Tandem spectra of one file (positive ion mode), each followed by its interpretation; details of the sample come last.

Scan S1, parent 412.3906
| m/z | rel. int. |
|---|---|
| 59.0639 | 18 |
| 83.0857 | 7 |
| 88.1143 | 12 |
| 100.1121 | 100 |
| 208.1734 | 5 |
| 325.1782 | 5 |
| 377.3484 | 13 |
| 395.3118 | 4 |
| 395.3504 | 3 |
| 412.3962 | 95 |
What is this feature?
Fragments with one fitting formula: 100.1121 C6H14N+, 83.0857 C6H11+. Tentative formulas, best first: C24H50N3O2+ (37% of fragment height). It comes off at 157 s.

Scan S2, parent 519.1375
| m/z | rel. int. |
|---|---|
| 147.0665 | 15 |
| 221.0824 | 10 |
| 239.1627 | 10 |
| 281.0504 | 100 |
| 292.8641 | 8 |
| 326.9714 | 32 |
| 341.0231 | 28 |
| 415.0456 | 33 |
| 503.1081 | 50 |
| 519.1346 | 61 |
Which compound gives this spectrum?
Reads as siloxane background ion. (p = 0.95). It comes off at 176 s.

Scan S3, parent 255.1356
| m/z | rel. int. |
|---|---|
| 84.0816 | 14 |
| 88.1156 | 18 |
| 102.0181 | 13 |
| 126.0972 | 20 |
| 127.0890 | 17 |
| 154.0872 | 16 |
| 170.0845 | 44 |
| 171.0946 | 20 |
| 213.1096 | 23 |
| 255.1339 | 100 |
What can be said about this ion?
Fragments with one fitting formula: 84.0816 C5H10N+. Possible markers: 84.0816 (lysine or pipecolate immonium). It comes off at 183 s.

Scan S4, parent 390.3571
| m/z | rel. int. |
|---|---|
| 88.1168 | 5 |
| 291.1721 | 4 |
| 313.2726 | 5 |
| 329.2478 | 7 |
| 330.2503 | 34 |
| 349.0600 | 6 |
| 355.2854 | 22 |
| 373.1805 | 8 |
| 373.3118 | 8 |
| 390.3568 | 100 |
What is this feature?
Tentative composition C22H48NO4+. A better scan would help confirm this. It comes off at 188 s.

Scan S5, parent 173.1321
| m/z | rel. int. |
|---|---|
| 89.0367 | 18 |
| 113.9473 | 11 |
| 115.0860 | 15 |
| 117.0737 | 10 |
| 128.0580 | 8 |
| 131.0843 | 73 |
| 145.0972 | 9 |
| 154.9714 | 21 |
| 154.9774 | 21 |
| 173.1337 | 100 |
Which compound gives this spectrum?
Tentative composition C13H17+. This spectrum alone may not be enough to confirm it. It comes off at 193 s.

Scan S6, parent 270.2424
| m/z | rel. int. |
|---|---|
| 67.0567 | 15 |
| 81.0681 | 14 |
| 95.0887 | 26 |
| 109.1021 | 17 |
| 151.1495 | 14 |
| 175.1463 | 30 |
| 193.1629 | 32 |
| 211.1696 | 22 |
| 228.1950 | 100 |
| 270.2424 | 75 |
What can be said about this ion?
Losses from the precursor: C3H6 to 228.1950, C3H9N to 211.1696. It comes off at 196 s.

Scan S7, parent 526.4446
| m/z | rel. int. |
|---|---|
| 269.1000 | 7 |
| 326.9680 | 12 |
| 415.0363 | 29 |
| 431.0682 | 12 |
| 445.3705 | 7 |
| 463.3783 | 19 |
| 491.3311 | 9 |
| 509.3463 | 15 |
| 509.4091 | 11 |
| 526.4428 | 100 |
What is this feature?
No annotation. It comes off at 202 s.

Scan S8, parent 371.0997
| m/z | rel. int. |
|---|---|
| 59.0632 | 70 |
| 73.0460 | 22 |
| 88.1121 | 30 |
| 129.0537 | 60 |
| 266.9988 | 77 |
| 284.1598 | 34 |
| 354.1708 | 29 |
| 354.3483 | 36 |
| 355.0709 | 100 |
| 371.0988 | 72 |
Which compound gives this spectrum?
Fragments with one fitting formula: 88.1121 C5H14N+. It comes off at 235 s.

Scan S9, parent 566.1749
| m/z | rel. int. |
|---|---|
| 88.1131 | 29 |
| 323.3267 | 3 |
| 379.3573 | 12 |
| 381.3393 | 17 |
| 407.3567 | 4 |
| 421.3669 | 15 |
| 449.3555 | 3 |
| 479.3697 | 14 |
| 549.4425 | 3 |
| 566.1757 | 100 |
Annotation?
No annotation. It comes off at 262 s.

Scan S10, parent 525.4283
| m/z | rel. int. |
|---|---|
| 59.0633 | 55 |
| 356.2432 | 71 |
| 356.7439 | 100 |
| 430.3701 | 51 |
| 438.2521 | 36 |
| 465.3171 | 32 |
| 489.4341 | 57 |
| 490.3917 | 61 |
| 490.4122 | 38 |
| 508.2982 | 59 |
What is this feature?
Losses from the precursor: H2O + NH3 to 490.3917. It comes off at 266 s.

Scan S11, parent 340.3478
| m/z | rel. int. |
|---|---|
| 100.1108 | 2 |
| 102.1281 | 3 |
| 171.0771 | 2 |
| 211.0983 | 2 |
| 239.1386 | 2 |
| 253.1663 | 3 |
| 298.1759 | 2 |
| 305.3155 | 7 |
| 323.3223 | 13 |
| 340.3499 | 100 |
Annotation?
Losses from the precursor: NH3 to 323.3223. Fragments with one fitting formula: 102.1281 C6H16N+. It comes off at 271 s.

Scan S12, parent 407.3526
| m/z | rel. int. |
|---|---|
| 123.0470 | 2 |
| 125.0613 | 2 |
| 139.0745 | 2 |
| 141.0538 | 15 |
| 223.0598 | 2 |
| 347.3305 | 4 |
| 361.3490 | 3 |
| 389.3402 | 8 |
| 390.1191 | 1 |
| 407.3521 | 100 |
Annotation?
Tentative composition C26H47O3+. (p = 0.78). It comes off at 281 s.
Peak assignments: 139.0745 C8H11O2+ | 141.0538 C7H9O3+ | 347.3305 C24H43O+ (loss of C2H4O2) | 389.3402 C26H45O2+ (loss of H2O) | 407.3521 precursor

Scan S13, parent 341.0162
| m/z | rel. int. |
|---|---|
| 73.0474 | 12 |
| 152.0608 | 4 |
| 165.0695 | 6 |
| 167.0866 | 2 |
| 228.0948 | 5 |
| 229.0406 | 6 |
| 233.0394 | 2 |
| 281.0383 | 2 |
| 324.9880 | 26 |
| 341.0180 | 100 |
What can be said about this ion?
No annotation. It comes off at 283 s.

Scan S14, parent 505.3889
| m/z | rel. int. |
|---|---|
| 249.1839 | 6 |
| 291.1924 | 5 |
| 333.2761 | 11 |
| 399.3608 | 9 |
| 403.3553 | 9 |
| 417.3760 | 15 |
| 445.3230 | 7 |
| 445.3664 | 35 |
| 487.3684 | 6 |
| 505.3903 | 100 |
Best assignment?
Tentative composition C31H53O5+. It comes off at 293 s.

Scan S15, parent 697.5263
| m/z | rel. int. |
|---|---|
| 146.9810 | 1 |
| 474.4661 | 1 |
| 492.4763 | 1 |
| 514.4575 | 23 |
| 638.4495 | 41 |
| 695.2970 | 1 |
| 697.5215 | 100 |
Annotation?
Tentative formulas, best first: C37H75N2NaO6P+ (94% of fragment height). It comes off at 302 s.

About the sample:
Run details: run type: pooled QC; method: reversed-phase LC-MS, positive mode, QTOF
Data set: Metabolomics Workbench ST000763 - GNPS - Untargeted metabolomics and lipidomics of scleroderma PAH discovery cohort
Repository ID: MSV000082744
